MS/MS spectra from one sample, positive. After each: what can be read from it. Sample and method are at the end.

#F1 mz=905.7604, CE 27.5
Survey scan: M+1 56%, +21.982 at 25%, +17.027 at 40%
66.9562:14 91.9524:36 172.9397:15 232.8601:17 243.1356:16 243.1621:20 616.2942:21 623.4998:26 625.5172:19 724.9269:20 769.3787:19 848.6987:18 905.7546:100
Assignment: Tentative composition C57H102NaO6+. This ion alone may not settle the call. tR 23.3 min.

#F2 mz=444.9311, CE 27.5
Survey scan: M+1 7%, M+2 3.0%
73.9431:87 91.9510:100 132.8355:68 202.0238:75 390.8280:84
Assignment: Likely inorganic or metal-containing ion. tR 23.3 min.

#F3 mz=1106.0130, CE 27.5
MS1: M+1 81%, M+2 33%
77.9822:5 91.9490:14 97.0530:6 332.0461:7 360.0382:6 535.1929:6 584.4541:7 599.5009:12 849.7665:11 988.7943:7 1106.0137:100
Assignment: The ion is C71H134NaO6+. This ion alone may not settle the call. tR 23.4 min.

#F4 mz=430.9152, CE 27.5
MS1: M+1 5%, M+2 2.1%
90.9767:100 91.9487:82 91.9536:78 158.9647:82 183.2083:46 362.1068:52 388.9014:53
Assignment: Likely inorganic or metal-containing ion. tR 23.4 min.

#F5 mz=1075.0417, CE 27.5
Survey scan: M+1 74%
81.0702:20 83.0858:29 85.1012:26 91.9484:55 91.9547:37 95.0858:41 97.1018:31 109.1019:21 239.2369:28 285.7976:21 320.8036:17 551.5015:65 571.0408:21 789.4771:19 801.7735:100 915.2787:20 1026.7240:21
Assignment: Fragments with one fitting formula: 109.1019 C8H13+, 97.1018 C7H13+, 95.0858 C7H11+, 85.1012 C6H13+, 83.0858 C6H11+, 81.0702 C6H9+. Formula: undetermined. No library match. tR 23.5 min.

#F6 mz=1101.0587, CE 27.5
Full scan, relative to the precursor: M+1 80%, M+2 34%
81.0702:28[C6H9+] 83.0858:32[C6H11+] 91.9493:52 95.0859:55[C7H11+] 97.1014:41[C7H13+] 109.1019:34[C8H13+] 121.1011:18[C9H13+] 123.1175:23[C9H15+] 134.9097:17 196.8534:20 203.0818:19 203.9350:18 215.0259:16 226.9518:21 265.2548:24[C18H33O+] 281.7320:22 577.5184:94 603.5330:20 691.1696:22 801.7718:100[C53H101O4+] 827.7820:59[C55H103O4+] 845.6268:20
Assignment: Tentative composition C71H138NO6+. tR 23.5 min.

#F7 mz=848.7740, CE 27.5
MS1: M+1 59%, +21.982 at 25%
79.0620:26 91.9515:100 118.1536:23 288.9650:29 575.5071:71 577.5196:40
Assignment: Tentative composition C53H102NO6+. Some main peaks are unassigned, so the spectrum may be mixed. tR 23.5 min.

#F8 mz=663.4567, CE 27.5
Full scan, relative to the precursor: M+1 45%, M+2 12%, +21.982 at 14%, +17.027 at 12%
52.9858:8 55.0293:8 91.9536:29 136.0719:10 439.2050:26[C26H32O4P+] 495.2662:100[C30H40O4P+] 551.3298:43[C34H48O4P+] 607.3864:11
Assignment: [M+H]+ of C42H63O4P; probably Tris(2,4-di-tert-butylphenyl)phosphate, CC(C)(C)c1ccc(OP(=O)(Oc2ccc(C(C)(C)C)cc2C(C)(C)C)Oc2ccc(C(C)(C)C)cc2C(C)(C)C)c(C(C)(C)C)c1 or a near isomer. Class: Organic phosphoric acids and derivatives. tR 23.6 min.
Chance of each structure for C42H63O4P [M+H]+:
Tris(2,4-di-tert-butylphenyl)phosphate, CC(C)(C)c1ccc(OP(=O)(Oc2ccc(C(C)(C)C)cc2C(C)(C)C)Oc2ccc(C(C)(C)C)cc2C(C)(C)C)c(C(C)(C)C)c1: 39%
tris(3,5-ditert-butylphenyl) phosphate, CC(C)(C)c1cc(OP(=O)(Oc2cc(C(C)(C)C)cc(C(C)(C)C)c2)Oc2cc(C(C)(C)C)cc(C(C)(C)C)c2)cc(C(C)(C)C)c1: 4%
none of these: 57%

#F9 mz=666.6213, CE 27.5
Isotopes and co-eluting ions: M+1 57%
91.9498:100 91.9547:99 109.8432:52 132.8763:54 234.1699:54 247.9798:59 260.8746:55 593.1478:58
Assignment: Likely inorganic or metal-containing ion. tR 23.6 min.

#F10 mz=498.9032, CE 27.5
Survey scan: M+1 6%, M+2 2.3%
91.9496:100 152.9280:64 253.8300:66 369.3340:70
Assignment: Likely inorganic or metal-containing ion. tR 23.6 min.

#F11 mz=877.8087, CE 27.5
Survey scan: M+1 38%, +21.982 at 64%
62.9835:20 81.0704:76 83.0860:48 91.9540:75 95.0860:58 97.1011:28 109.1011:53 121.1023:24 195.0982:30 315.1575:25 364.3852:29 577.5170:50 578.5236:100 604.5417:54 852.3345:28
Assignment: The ion is C55H106NO6+. The selected precursor is its M+1 isotope peak. tR 23.6 min.

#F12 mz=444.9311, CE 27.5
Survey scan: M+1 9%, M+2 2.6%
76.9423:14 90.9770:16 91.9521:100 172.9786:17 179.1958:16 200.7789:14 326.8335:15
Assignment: Likely inorganic or metal-containing ion. tR 23.7 min.

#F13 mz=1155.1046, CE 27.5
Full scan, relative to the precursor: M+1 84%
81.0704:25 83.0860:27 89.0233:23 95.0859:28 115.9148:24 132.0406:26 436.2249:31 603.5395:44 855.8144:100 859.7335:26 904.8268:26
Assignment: Fragments with one fitting formula: 95.0859 C7H11+, 89.0233 C3H5O3+, 83.0860 C6H11+, 81.0704 C6H9+. Formula: undetermined. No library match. tR 23.7 min.

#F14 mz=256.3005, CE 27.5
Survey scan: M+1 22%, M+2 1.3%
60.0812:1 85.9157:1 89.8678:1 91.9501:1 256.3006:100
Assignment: Tentative composition C17H38N+. tR 23.7 min.

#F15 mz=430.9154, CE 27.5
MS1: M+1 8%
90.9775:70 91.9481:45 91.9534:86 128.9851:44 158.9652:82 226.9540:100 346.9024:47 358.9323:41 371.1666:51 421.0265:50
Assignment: Probably not a sample metabolite as such: salt cluster ion, C6O6F9Na4+. This scan alone may not settle the call. tR 23.8 min.

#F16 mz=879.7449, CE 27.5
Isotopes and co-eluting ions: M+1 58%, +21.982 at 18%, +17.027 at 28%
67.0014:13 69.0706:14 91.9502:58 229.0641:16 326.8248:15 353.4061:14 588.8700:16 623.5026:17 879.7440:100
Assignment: Tentative composition C55H100NaO6+. This ion alone may not settle the call. tR 24.0 min.

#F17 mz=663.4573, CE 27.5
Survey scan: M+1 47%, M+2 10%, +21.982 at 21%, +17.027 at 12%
68.9861:7 91.1192:7 91.9490:12 91.9546:12 93.0371:7 173.1704:7 311.1546:9 403.8697:7 439.2028:20[C26H32O4P+] 495.2679:100[C30H40O4P+] 551.3270:45[C34H48O4P+]
Assignment: Likely Tris(2,4-di-tert-butylphenyl)phosphate, CC(C)(C)c1ccc(OP(=O)(Oc2ccc(C(C)(C)C)cc2C(C)(C)C)Oc2ccc(C(C)(C)C)cc2C(C)(C)C)c(C(C)(C)C)c1 (C42H63O4P, [M+H]+). tR 24.0 min.
Chance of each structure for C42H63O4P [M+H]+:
Tris(2,4-di-tert-butylphenyl)phosphate, CC(C)(C)c1ccc(OP(=O)(Oc2ccc(C(C)(C)C)cc2C(C)(C)C)Oc2ccc(C(C)(C)C)cc2C(C)(C)C)c(C(C)(C)C)c1: 74%
tris(3,5-ditert-butylphenyl) phosphate, CC(C)(C)c1cc(OP(=O)(Oc2cc(C(C)(C)C)cc(C(C)(C)C)c2)Oc2cc(C(C)(C)C)cc(C(C)(C)C)c2)cc(C(C)(C)C)c1: 4%
none of these: 22%

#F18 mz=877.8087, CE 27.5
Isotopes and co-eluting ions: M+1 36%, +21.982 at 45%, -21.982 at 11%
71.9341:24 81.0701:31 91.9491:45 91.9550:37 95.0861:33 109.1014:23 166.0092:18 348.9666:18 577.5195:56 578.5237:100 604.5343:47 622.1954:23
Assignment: Tentative composition C55H106NO6+. The selected precursor is its M+1 isotope peak. tR 24.0 min.

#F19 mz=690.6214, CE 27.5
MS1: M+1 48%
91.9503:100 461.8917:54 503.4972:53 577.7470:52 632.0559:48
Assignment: Likely inorganic or metal-containing ion. tR 24.0 min.

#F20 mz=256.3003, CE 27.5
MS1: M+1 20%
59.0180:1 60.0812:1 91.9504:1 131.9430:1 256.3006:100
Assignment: Tentative composition C17H38N+. tR 24.1 min.

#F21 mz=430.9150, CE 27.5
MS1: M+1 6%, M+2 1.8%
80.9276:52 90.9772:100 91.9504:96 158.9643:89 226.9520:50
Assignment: Likely inorganic or metal-containing ion. tR 24.2 min.

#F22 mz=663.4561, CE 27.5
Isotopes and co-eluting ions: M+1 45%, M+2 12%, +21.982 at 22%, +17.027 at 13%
91.9490:14 91.9547:17 119.9490:8 152.0389:9 240.1990:10 285.6883:9 338.3279:10 439.2032:24[C26H32O4P+] 495.2690:100[C30H40O4P+] 551.3303:46[C34H48O4P+]
Assignment: [M+H]+ of C42H63O4P; best candidate, uncertain: Tris(2,4-di-tert-butylphenyl)phosphate, CC(C)(C)c1ccc(OP(=O)(Oc2ccc(C(C)(C)C)cc2C(C)(C)C)Oc2ccc(C(C)(C)C)cc2C(C)(C)C)c(C(C)(C)C)c1. tR 24.3 min.
Chance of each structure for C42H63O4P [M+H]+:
Tris(2,4-di-tert-butylphenyl)phosphate, CC(C)(C)c1ccc(OP(=O)(Oc2ccc(C(C)(C)C)cc2C(C)(C)C)Oc2ccc(C(C)(C)C)cc2C(C)(C)C)c(C(C)(C)C)c1: 67%
tris(3,5-ditert-butylphenyl) phosphate, CC(C)(C)c1cc(OP(=O)(Oc2cc(C(C)(C)C)cc(C(C)(C)C)c2)Oc2cc(C(C)(C)C)cc(C(C)(C)C)c2)cc(C(C)(C)C)c1: 7%
none of these: 26%

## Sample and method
Source: Mus musculus
Instrument: Thermo Q Exactive Orbitrap
Material: blood plasma
Treatment: vehicle
Medium: control diet
Run details: sample source: Plasma; diet: ctrl; chromatography: Reversed phase; Thermo Acclaim C30 (150 x 2.1mm,3um)
Dataset: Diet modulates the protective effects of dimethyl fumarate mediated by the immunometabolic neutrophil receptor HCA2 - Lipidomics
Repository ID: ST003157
